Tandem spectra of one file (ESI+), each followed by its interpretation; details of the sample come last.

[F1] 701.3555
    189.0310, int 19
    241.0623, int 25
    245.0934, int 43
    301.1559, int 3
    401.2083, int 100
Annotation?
Tentative composition C35H59O10P2+. (p = 0.75). RT 9.4 min.
Fragment ions: 189.0310 C7H10O4P+ | 241.0623 C11H14O4P+ | 245.0934 C11H18O4P+ | 401.2083 C20H34O6P+

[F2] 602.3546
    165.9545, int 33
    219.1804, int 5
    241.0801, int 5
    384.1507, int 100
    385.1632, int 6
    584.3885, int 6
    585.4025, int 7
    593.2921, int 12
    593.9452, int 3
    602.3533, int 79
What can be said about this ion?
The ion is C34H49N3NaO5+. This scan alone may not settle the call. RT 9.2 min.

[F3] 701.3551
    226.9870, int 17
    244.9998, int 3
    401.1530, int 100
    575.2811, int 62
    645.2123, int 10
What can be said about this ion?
Tentative composition C35H59O10P2+. This scan alone may not settle the call. Much of the strong signal is not assigned to this ion. RT 9.0 min.

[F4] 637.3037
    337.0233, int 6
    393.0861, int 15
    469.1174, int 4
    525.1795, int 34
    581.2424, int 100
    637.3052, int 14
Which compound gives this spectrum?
Neutral losses: C4H8 to 581.2424. Ranked ion formulas (unconfirmed): C29H49O15+, score 0.71. Top candidate: [M+H]+ of C29H48O15. If C29H49O15+: peaks explained: 581.2424 C25H41O15+, 525.1795 C21H33O15+, 393.0861 C11H21O15+, 337.0233 C7H13O15+. RT 8.4 min.

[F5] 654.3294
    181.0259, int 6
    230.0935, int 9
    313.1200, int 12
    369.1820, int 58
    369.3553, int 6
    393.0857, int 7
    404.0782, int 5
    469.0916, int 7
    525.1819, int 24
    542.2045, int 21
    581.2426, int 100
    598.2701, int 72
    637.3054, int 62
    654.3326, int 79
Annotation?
Tentative composition C33H54NO8P2+. This scan alone may not settle the call. (p = 0.67). RT 7.9 min.
Fragment ions: 181.0259 C5H10O5P+ | 230.0935 C10H17NO3P+ | 313.1200 C15H22O5P+ | 369.1820 C19H30O5P+ | 393.0857 C15H23O8P2+ | 542.2045 C25H38NO8P2+ | 581.2426 C29H43O8P2+ loss of C4H11N | 598.2701 C29H46NO8P2+ loss of C4H8 | 637.3054 C33H51O8P2+ loss of NH3 | 654.3326 precursor

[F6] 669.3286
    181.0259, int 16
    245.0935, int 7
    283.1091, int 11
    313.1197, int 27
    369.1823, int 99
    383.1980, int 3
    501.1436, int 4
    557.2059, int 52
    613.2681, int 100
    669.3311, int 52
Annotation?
Neutral losses: C4H8 to 613.2681. Ranked ion formulas (unconfirmed): C34H55O9P2+, score 0.12. RT 8.3 min.

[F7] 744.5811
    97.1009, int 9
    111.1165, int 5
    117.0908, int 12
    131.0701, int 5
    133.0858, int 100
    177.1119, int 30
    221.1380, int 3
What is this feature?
Tentatively CCCCCCCCCCCCCCCCOCCOCCOCCOCCOCCOCCOCCOCCOCCOCCOCCO or a related isomer (C38H78O12, [M+NH4]+). Class: Organooxygen compounds. (p = 0.62). RT 9.8 min.
Fragment ions: 97.1009 C7H13+ | 111.1165 C8H15+ | 117.0908 C6H13O2+ | 131.0701 C6H11O3+ | 133.0858 C6H13O3+ | 177.1119 C8H17O4+
Candidates for C38H78O12 [M+NH4]+, with the chance of each: CCCCCCCCCCCCCCCCOCCOCCOCCOCCOCCOCCOCCOCCOCCOCCOCCO (0.62) | not listed (0.38)

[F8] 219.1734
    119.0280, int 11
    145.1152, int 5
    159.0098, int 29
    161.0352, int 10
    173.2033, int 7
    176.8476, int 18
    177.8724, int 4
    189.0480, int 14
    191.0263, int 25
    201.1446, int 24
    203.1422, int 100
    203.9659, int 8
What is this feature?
Tentative composition C15H23O+. This scan alone may not settle the call. Much of the strong signal is not assigned to this ion. RT 9.2 min.

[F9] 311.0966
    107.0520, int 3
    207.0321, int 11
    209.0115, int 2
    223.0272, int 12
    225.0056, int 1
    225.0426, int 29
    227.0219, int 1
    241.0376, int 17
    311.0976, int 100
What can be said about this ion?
Reads as siloxane background ion. (p = 0.95). RT 8.2 min.

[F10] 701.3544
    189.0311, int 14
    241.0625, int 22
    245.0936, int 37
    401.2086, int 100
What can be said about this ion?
Tentative composition C35H59O10P2+. (p = 0.75). RT 8.6 min.
Fragment ions: 189.0311 C7H10O4P+ | 241.0625 C11H14O4P+ | 245.0936 C11H18O4P+ | 401.2086 C20H34O6P+

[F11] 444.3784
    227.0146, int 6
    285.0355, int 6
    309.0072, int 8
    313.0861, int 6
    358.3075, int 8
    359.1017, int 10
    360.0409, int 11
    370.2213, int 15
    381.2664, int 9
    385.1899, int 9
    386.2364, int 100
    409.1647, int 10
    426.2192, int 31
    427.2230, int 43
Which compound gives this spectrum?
Tentative composition C24H50N3O4+. This scan alone may not settle the call. Much of the strong signal is not assigned to this ion. RT 9.9 min.

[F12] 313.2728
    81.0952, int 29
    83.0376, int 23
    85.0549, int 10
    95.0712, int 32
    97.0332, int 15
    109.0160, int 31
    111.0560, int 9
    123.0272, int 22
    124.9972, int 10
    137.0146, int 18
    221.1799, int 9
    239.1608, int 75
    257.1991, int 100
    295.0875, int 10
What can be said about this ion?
Tentative composition C19H37O3+. This scan alone may not settle the call. Much of the strong signal is not assigned to this ion. RT 9.7 min.

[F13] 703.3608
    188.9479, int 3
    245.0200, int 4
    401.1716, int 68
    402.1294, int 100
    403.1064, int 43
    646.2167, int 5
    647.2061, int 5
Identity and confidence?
Tentative composition C35H59O10P2+. What was isolated is the M+2 isotope of that ion. (p = 0.55). RT 8.6 min.

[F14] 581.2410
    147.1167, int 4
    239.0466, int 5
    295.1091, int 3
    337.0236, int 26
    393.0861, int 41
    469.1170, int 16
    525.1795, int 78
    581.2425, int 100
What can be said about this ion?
Neutral losses: C4H8 to 525.1795. Fragments with one fitting formula: 147.1167 C11H15+. Ranked ion formulas (unconfirmed): C29H43O8P2+, score 0.22. RT 8.1 min.

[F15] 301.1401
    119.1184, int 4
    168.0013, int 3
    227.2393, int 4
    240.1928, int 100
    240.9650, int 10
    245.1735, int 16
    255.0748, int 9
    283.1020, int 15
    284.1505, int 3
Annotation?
The ion is C16H22NaO4+. Another ion of the same compound would help confirm this. RT 9.6 min.

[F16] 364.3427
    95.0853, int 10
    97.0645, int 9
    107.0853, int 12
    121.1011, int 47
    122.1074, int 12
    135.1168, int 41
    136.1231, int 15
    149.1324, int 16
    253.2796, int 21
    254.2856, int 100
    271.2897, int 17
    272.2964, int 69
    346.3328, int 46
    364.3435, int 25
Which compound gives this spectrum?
Neutral losses: H2O to 346.3328. Fragments with one fitting formula: 149.1324 C11H17+, 135.1168 C10H15+, 121.1011 C9H13+, 107.0853 C8H11+, 97.0645 C6H9O+, 95.0853 C7H11+. RT 9.8 min.

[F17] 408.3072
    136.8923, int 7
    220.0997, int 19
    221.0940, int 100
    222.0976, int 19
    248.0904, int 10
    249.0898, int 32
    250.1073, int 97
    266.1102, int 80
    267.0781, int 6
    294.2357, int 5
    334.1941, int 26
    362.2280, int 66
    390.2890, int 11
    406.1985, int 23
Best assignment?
Tentative composition C22H43NNaO4+. Another ion of the same compound would help confirm this. Much of the strong signal is not assigned to this ion. RT 9.8 min.

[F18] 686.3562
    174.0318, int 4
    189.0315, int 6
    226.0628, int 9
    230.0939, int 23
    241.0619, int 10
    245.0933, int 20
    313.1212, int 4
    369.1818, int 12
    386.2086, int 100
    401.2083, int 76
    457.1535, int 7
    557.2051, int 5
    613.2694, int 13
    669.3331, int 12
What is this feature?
Ranked ion formulas (unconfirmed): C34H58NO9P2+, score 0.13. RT 8.1 min.

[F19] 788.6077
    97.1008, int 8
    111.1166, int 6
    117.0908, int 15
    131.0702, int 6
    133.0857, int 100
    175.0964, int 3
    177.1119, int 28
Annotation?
Tentatively CCCCCCCCCCCCCCCCOCCOCCOCCOCCOCCOCCOCCOCCOCCOCCOCCOCCO or a related isomer (C40H82O13, [M+NH4]+). Class: Organooxygen compounds. (p = 0.58). RT 9.7 min.
Fragment ions: 97.1008 C7H13+ | 111.1166 C8H15+ | 117.0908 C6H13O2+ | 131.0702 C6H11O3+ | 133.0857 C6H13O3+ | 177.1119 C8H17O4+
Candidates for C40H82O13 [M+NH4]+, with the chance of each: CCCCCCCCCCCCCCCCOCCOCCOCCOCCOCCOCCOCCOCCOCCOCCOCCOCCO (0.58) | CCCCCCCCC(CCCCCC)COCCOCCOCCOCCOCCOCCOCCOCCOCCOCCOCCOCCO (0.04) | not listed (0.38)

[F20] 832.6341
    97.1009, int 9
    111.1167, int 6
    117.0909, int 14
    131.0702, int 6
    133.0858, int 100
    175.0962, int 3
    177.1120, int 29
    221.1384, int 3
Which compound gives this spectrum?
Tentatively CCCCCCCCCCCCCCCCOCCOCCOCCOCCOCCOCCOCCOCCOCCOCCOCCOCCOCCO or a related isomer (C42H86O14, [M+NH4]+). Class: Organooxygen compounds. (p = 0.56). RT 9.5 min.
Fragment ions: 97.1009 C7H13+ | 111.1167 C8H15+ | 117.0909 C6H13O2+ | 131.0702 C6H11O3+ | 133.0858 C6H13O3+ | 177.1120 C8H17O4+
Candidates for C42H86O14 [M+NH4]+, with the chance of each: CCCCCCCCCCCCCCCCOCCOCCOCCOCCOCCOCCOCCOCCOCCOCCOCCOCCOCCO (0.56) | not listed (0.44)

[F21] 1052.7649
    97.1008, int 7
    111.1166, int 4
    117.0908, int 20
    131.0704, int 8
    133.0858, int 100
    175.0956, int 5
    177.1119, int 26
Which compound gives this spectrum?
C52H110NO19+; most likely C52H106O19 as [M+NH4]+. No structure assigned. (p = 0.80). RT 9.1 min.
Fragment ions: 97.1008 C7H13+ | 111.1166 C8H15+ | 117.0908 C6H13O2+ | 131.0704 C6H11O3+ | 133.0858 C6H13O3+ | 175.0956 C8H15O4+ | 177.1119 C8H17O4+
Candidates for C52H106O19 [M+NH4]+, with the chance of each: CCCCCCCCCCCCCCCCOCCOCCOCCOCCOCCOCCOCCOCCOCCOCCOCCOCCOCCOCCOCCOCCOCCOCCO (0.45) | not listed (0.55)

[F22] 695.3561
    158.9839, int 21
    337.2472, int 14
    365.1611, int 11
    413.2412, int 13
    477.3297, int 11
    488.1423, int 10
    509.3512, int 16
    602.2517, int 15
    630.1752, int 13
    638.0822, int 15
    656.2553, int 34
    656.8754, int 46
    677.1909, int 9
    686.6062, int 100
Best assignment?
Tentative composition C35H57N2O8P2+. Another ion of the same compound would help confirm this. Much of the strong signal is not assigned to this ion. RT 7.9 min.

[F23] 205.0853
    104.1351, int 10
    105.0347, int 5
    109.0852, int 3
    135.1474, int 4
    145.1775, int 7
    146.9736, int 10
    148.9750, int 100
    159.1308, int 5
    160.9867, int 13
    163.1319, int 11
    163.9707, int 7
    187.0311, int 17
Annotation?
Tentative composition C12H13O3+. This scan alone may not settle the call. Much of the strong signal is not assigned to this ion. RT 10.0 min.

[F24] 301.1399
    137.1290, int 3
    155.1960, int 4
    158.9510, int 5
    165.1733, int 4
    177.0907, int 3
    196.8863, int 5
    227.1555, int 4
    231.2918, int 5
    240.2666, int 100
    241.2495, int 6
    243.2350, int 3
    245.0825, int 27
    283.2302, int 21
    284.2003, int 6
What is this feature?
The ion is C16H22NaO4+. Another ion of the same compound would help confirm this. RT 9.1 min.

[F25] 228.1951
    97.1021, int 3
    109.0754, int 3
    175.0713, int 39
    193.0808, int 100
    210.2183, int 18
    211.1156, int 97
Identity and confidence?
The ion is C13H26NO2+. This scan alone may not settle the call. Much of the strong signal is not assigned to this ion. RT 9.8 min.

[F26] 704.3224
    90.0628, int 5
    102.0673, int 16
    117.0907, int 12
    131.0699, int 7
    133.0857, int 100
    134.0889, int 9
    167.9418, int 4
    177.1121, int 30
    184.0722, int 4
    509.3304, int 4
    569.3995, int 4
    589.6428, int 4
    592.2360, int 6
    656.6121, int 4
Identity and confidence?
Fragments with one fitting formula: 133.0857 C6H13O3+, 131.0699 C6H11O3+, 117.0907 C6H13O2+. Ranked ion formulas (unconfirmed): C34H51NNaO13+, score 0.27. RT 10.0 min.

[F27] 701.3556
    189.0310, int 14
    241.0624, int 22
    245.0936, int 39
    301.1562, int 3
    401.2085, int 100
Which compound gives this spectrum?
Tentative composition C35H59O10P2+. (p = 0.75). RT 9.7 min.
Fragment ions: 189.0310 C7H10O4P+ | 241.0624 C11H14O4P+ | 245.0936 C11H18O4P+ | 401.2085 C20H34O6P+

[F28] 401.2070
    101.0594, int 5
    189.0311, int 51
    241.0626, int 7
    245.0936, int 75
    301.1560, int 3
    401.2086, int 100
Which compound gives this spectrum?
Fragments with one fitting formula: 101.0594 C5H9O2+. Ranked ion formulas (unconfirmed): C20H34O6P+, score 0.39. RT 8.7 min.

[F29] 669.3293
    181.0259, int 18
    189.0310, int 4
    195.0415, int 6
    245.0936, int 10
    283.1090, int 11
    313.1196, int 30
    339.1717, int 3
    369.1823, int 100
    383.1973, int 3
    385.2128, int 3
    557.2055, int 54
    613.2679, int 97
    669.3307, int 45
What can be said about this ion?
Neutral losses: C4H8 to 613.2679. Ranked ion formulas (unconfirmed): C34H55O9P2+, score 0.17. RT 9.1 min.

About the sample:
MS platform: LTQ Velos ETD
This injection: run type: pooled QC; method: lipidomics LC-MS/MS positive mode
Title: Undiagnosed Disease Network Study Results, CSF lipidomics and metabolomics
